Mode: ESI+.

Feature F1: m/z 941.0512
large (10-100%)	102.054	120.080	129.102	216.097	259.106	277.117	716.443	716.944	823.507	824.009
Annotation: Fragments with one fitting formula: 129.102 C6H13N2O+, 120.080 C8H10N+, 102.054 C4H8NO2+. No confident formula. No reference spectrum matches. RT = 401 s

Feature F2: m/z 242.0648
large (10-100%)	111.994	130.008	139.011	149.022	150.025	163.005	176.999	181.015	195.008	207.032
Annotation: Best ion formula, uncertain: C10H12NO6+. Much of the strong signal is not assigned to this ion. RT = 407 s

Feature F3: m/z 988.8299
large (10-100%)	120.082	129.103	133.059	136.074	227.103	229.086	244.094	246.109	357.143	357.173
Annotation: Best ion formula, uncertain: C64H110NO6+. RT = 420 s

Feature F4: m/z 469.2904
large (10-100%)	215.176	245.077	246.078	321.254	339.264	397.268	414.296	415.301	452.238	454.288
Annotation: No confident formula. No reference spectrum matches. RT = 430 s

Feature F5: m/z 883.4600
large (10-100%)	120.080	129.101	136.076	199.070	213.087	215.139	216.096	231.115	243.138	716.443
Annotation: Fragments with one fitting formula: 136.076 C8H10NO+. No confident formula. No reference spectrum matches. RT = 448 s

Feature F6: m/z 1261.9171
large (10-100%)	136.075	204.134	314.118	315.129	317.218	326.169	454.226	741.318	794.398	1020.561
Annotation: No confident formula. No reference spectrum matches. RT = 449 s

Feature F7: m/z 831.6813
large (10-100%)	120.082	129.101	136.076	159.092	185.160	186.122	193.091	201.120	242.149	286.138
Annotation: Fragments with one fitting formula: 136.076 C8H10NO+. No confident formula. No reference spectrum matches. RT = 490 s

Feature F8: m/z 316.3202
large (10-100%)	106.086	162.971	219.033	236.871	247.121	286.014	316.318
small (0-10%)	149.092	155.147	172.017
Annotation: Best ion formula, uncertain: C19H42NO2+. RT = 491 s

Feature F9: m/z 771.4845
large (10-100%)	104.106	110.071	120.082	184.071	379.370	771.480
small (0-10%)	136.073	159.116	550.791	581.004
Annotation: Fragments with one fitting formula: 159.116 C12H15+, 104.106 C5H14NO+. No confident formula. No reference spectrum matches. RT = 561 s

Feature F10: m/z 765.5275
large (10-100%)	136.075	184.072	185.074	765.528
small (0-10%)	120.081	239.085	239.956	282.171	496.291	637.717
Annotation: Fragments with one fitting formula: 120.081 C8H10N+. No confident formula. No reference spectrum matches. RT = 621 s

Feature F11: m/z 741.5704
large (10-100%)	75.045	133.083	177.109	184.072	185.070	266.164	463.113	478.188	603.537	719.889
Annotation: Fragments with one fitting formula: 75.045 C3H7O2+. No confident formula. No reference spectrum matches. RT = 677 s

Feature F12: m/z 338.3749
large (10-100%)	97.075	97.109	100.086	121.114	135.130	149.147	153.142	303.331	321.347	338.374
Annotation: Neutral losses: NH3 to 321.347. No confident formula. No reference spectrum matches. RT = 746 s

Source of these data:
Organism: Homo sapiens
Instrument: maXis
Method: aqueous extract, maXis
Material: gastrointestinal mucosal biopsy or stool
Project: Human dataset
Accession: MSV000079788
